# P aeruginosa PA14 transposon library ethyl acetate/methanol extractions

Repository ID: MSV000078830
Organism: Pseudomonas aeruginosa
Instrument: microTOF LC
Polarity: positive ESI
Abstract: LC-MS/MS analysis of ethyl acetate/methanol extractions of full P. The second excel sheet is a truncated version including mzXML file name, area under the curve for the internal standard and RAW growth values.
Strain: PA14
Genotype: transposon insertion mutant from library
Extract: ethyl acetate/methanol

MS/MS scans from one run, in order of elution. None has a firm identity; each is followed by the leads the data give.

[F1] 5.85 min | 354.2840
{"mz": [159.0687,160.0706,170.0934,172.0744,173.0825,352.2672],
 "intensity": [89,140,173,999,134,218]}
Likely formula C24H35NO ([M+H]+, ion C24H36NO+). Estimated probability 0.71.
Peak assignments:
172.0744 = C11H10NO+ loss of C13H26

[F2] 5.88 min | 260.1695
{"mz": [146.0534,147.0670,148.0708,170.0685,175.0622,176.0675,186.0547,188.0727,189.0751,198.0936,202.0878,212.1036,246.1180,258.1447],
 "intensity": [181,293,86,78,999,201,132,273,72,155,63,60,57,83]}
Probably not a sample metabolite as such: calcium adduct ion, CaC15H26N+. This scan alone may not settle the call. Estimated probability 0.68.

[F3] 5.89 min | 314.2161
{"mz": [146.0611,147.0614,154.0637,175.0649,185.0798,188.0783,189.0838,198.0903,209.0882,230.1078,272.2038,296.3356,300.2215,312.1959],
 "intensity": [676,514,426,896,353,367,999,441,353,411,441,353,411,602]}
Reads as metal adduct ion. This scan alone may not settle the call. Estimated probability 0.68.
